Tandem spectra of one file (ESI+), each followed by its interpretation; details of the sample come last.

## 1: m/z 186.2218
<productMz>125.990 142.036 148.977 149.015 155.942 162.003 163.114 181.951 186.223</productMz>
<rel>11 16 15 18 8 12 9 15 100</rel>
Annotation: Tentative composition C12H28N+. Eluted at 400 s.

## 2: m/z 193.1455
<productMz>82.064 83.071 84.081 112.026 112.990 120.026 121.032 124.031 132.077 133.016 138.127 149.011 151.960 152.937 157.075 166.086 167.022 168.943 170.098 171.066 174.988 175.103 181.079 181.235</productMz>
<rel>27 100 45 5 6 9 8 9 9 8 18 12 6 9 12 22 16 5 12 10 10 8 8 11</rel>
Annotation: Small ions: 138.127 C9H16N+, 84.081 C5H10N+. Possible markers: 84.081 (lysine or pipecolate immonium). Eluted at 390 s.

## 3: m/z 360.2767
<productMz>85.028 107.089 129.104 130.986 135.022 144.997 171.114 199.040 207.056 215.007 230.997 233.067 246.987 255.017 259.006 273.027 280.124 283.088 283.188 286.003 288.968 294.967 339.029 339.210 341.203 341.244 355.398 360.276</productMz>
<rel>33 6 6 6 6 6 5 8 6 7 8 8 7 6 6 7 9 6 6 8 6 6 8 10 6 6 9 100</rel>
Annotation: Tentative composition C19H38NO5+. A better scan would help confirm this. Eluted at 368 s.

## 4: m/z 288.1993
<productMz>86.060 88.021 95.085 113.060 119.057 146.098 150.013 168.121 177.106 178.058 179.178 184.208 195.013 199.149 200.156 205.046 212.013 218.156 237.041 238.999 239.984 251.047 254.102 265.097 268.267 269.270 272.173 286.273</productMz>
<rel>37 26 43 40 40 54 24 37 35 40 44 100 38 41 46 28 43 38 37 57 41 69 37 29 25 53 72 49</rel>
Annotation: Small ions: 95.085 C7H11+, 86.060 C4H8NO+. Eluted at 444 s.

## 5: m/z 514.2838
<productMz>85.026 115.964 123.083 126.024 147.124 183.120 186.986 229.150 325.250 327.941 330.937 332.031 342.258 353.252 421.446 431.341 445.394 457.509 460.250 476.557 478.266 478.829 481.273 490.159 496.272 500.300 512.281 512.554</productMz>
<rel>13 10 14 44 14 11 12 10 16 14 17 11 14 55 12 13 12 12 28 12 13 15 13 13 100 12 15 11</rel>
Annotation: Ion formula C26H44NO7S+; adduct and structure open. Much of the strong signal is not assigned to this ion. Eluted at 320 s.

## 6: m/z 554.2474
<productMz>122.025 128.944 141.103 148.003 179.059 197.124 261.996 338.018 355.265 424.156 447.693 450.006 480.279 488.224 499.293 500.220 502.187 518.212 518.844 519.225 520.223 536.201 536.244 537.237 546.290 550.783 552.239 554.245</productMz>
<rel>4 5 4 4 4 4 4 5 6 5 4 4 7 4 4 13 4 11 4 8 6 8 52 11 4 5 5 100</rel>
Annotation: Small ions: 141.103 C7H13N2O+. Eluted at 309 s.

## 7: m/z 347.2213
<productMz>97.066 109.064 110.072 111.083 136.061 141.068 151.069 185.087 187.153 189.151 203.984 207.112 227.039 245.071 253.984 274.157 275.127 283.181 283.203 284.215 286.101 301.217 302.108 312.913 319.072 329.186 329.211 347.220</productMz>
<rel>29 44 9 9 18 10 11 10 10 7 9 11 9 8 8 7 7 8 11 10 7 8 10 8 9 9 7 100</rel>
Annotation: Likely formula C21H30O4 ([M+H]+, ion C21H31O4+). Eluted at 369 s.

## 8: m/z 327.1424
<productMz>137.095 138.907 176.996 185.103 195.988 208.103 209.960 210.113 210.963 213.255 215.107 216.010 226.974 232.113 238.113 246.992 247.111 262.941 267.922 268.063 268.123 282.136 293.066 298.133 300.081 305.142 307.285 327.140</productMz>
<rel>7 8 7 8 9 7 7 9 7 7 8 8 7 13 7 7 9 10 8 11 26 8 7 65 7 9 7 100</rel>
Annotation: Tentative composition C14H24NaO7+. This ion alone may not settle the call. Much of the strong signal is not assigned to this ion. Eluted at 386 s.

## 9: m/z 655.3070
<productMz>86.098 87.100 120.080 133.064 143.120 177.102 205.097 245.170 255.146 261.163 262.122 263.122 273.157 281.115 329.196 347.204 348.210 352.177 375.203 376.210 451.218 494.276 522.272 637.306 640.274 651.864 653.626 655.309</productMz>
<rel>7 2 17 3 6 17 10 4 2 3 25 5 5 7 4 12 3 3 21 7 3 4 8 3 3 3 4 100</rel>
<ion>"" "" "C8H10N+" "" "" "C10H13N2O+" "C11H13N2O2+" "C9H21N6O2+" "C11H19N4O3+" "C20H21+" "C18H16NO+" "" "" "" "" "" "" "" "" "" "C21H31N4O7+" "" "" "" "" "" "" "precursor"</ion>
Annotation: Tentatively CC(C)CC(NC(=O)CNC(=O)C(Cc1ccccc1)NC(=O)CN)C(=O)NC(Cc1ccccc1)C(=O)NC(CC(=O)O)C(=O)O or a related isomer (C32H42N6O9, [M+H]+). Class: Polypeptides. Eluted at 294 s.
Structure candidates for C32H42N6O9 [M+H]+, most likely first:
  CC(C)CC(NC(=O)CNC(=O)C(Cc1ccccc1)NC(=O)CN)C(=O)NC(Cc1ccccc1)C(=O)NC(CC(=O)O)C(=O)O, p=0.35
  CCC(C)C(NC(=O)CNC(=O)C(Cc1ccccc1)NC(=O)CN)C(=O)NC(Cc1ccccc1)C(=O)NC(CC(=O)O)C(=O)O (in silico), p=0.03
  not listed, p=0.62

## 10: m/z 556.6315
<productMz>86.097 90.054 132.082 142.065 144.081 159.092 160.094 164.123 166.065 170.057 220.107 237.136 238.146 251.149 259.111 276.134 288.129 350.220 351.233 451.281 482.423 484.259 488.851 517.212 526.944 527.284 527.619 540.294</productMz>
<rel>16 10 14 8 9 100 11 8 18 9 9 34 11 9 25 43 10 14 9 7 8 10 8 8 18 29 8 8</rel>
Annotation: Small ions: 144.081 C10H10N+, 142.065 C10H8N+, 132.082 C9H10N+, 90.054 C3H8NO2+, 86.097 C5H12N+. Possible markers: 86.097 (leucine or isoleucine immonium). Eluted at 283 s.

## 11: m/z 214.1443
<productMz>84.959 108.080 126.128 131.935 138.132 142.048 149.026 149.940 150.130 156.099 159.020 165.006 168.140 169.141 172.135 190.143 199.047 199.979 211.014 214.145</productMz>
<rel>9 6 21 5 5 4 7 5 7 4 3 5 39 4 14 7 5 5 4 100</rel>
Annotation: Likely formula C11H19NO3 ([M+H]+, ion C11H20NO3+). Eluted at 313 s.

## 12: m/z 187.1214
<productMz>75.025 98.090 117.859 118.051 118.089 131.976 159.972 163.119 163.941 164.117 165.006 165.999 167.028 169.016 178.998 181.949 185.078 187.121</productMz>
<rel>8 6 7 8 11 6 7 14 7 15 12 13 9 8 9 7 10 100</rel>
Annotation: Tentative composition C10H16N2Na+. This ion alone may not settle the call. Eluted at 353 s.

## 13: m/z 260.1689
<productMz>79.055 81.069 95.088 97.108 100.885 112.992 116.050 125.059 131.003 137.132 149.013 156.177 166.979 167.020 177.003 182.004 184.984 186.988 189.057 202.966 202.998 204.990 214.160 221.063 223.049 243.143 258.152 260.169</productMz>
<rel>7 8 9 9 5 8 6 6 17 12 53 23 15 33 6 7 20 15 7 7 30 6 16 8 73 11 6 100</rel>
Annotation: Mass differences fit NH3 to 243.143. Small ions: 137.132 C10H17+. Eluted at 381 s.

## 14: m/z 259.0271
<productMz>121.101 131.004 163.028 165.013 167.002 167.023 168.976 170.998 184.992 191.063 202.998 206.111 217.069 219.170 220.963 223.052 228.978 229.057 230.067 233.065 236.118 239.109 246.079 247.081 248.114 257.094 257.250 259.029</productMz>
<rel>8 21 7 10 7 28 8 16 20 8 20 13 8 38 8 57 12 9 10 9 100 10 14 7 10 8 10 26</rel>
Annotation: Likely iron adduct ion: FeC9H15O5+. A better scan would help confirm this. Eluted at 419 s.

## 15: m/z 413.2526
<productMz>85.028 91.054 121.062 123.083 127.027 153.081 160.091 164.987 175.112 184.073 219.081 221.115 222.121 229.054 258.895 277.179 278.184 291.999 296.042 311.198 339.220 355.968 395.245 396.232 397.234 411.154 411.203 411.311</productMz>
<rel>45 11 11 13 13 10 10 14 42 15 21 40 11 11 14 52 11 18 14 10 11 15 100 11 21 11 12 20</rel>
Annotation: Small ions: 91.054 C7H7+, 85.028 C4H5O2+. Eluted at 393 s.

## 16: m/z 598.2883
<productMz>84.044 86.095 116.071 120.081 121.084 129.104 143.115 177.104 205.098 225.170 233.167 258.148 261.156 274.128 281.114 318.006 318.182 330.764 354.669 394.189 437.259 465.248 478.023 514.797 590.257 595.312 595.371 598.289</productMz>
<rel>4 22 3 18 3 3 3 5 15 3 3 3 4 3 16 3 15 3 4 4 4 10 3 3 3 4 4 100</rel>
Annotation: Small ions: 120.081 C8H10N+, 116.071 C5H10NO2+, 86.095 C5H12N+, 84.044 C4H6NO+. Possible markers: 120.081 (phenylalanine immonium), 86.095 (leucine or isoleucine immonium), 84.044 (glutamate or glutamine fragment). Eluted at 292 s.

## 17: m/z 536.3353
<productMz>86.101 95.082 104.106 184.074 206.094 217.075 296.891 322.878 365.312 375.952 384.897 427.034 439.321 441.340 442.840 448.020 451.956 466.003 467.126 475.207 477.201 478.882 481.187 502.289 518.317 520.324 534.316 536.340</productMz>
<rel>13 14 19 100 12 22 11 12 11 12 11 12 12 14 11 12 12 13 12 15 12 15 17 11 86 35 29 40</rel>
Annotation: Tentative composition C26H51NO8P+. Eluted at 407 s.

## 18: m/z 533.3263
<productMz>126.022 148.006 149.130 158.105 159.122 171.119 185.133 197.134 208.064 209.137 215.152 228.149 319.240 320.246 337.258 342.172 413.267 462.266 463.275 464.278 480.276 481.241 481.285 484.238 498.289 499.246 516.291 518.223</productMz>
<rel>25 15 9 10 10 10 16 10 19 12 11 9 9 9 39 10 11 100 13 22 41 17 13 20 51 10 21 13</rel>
<ion>"C2H8NO3S+" "C4H6NO3S+" "" "" "" "C10H19S+" "C14H17+" "C15H17+" "C7H14NO4S+" "" "" "" "" "" "" "C17H28NO4S+" "" "C26H40NO4S+" "" "" "C26H42NO5S+" "" "C26H43NO5S+•" "" "C26H44NO6S+" "" "" ""</ion>
Annotation: Likely Taurocholic acid, CC(CCC(=O)NCCS(=O)(=O)O)C1CCC2C3C(O)CC4CC(O)CCC4(C)C3CC(O)C12C or a close isomer (C26H45NO7S, [M+NH4]+). Eluted at 338 s.
Structure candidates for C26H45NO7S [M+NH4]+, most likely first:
  Taurocholic acid, CC(CCC(=O)NCCS(=O)(=O)O)C1CCC2C3C(O)CC4CC(O)CCC4(C)C3CC(O)C12C, p=0.30
  CC(CCC(=O)NCCS(=O)(=O)O)C1CCC2C3(O)CCC4CC(O)CCC4(C)C3CC(O)C12C, p=0.09
  CC(CCC(=O)NCCS(=O)(=O)O)C1CCC2C3C(O)CC4CC(O)CCC4(C)C3(O)CCC12C, p=0.05
  CC1CC(O)CC2CC(O)C3C(CC(O)C4(C)C(C(C)CCC(=O)NCCS(=O)(=O)O)CCC34)C12, p=0.05
  CC(CCC(=O)NCCS(=O)(=O)O)C1C(O)CC2C3C(O)CC4CC(O)CCC4(C)C3CCC21C, p=0.04
  not listed, p=0.47

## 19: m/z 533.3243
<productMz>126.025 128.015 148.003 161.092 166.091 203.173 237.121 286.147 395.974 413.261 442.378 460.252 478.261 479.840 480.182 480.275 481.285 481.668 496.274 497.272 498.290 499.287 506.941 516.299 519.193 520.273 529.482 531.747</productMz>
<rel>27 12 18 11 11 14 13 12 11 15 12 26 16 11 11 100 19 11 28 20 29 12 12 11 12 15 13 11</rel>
<ion>"C5H6N2S+•" "C5H6NOS+" "" "C6H13N2O3+" "" "" "" "C14H24NO3S+" "" "C25H37N2OS+" "" "" "" "" "" "C26H42NO5S+" "C26H43NO5S+•" "" "" "" "C26H44NO6S+" "C25H43N2O6S+" "" "C26H46NO7S+" "" "" "" ""</ion>
Annotation: Likely formula C26H45NO7S ([M+NH4]+, ion C26H49N2O7S+). Class: Steroids and steroid derivatives. A better scan would help confirm this. Eluted at 310 s.
Structure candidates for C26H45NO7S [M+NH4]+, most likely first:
  taurohyocholic acid, CC(CCC(=O)NCCS(=O)(=O)O)C1CCC2C3C(O)C(O)C4CC(O)CCC4(C)C3CCC12C, p=0.07
  CC(CCC(=O)NCCS(=O)(=O)O)C1CCC2C3(O)CCC4CC(O)CCC4(C)C3CC(O)C12C, p=0.04
  not listed, p=0.89

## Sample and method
Organism: Mus musculus
Instrument: maXis
Treatment: poly I:C, no Streptococcus
Material: fetal liver
Dataset: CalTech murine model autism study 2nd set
